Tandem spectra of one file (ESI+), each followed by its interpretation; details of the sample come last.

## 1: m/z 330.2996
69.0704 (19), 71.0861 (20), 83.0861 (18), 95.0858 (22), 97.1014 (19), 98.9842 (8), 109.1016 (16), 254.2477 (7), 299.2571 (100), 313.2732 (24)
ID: Composition C19H40NO3+; not identified further. Observed at 4.7 min.

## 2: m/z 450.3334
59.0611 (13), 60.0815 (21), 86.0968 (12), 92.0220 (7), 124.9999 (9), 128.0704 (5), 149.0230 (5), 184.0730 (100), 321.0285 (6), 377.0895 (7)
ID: Best ion formula, uncertain: C23H49NO5P+. Confidence 0.78. Observed at 4.7 min.
Candidates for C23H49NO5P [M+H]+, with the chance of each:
- CCCCCCCCCCCCCCCCCC(=O)OP(=O)(O)OCC[N+](C)(C)C (35%)
- other (65%)
Peak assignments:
- 184.0730: C5H15NO4P+
- 128.0704: C6H10NO2+
- 124.9999: C2H6O4P+
- 86.0968: C5H12N+
- 60.0815: C3H10N+

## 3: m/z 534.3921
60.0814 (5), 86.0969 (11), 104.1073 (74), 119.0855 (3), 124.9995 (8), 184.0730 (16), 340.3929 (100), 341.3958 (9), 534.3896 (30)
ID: Best ion formula, uncertain: C28H57NO6P+. Class: Glycerophospholipids. Confidence 0.87. Observed at 4.8 min.
Peak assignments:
- 534.3896: C28H57NO6P+ (precursor)
- 184.0730: C5H15NO4P+
- 124.9995: C2H6O4P+
- 104.1073: C5H14NO+
- 86.0969: C5H12N+
- 60.0814: C3H10N+

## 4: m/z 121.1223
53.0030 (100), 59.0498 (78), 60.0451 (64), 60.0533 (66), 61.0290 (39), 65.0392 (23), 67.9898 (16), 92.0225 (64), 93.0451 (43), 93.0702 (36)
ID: No formula scored well. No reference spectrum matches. Observed at 4.8 min.

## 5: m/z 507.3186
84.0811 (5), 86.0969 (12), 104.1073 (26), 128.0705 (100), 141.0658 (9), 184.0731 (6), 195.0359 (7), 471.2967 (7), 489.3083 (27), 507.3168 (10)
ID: Small ions: 141.0658 C6H9N2O2+, 128.0705 C6H10NO2+, 104.1073 C5H14NO+, 86.0969 C5H12N+, 84.0811 C5H10N+. Possible markers: 104.1073 (choline). Ranked ion formulas (unconfirmed): C29H44N2NaO4+ (score 0.30, explains 78%); C26H43N4O6+ (score 0.09, explains 84%). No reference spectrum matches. Observed at 4.8 min.

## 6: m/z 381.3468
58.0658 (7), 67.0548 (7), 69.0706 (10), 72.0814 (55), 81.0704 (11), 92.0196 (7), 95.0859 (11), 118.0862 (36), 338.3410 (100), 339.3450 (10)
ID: Best ion formula, uncertain: C23H45N2O2+. Confidence 0.87. Observed at 4.8 min.
Peak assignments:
- 118.0862: C5H12NO2+
- 95.0859: C7H11+
- 81.0704: C6H9+
- 72.0814: C4H10N+
- 69.0706: C5H9+
- 67.0548: C5H7+
- 58.0658: C3H8N+

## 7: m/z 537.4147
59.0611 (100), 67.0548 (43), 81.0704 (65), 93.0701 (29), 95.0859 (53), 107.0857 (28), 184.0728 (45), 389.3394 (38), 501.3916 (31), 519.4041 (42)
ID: Small ions: 107.0857 C8H11+, 95.0859 C7H11+, 93.0701 C7H9+, 81.0704 C6H9+, 67.0548 C5H7+. No formula scored well. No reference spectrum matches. Observed at 4.8 min.

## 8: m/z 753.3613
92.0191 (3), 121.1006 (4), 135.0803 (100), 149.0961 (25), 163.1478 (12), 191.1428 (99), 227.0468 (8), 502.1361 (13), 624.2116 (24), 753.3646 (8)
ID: Small ions: 149.0961 C10H13O+, 135.0803 C9H11O+. No formula scored well. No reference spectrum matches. Observed at 4.8 min.

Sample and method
Sample origin: Homo sapiens
Mass spectrometer: Q-Exactive MS
Study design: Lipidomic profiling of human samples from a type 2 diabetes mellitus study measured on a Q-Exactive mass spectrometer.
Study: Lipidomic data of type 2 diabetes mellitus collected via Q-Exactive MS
Tags: metabolomics
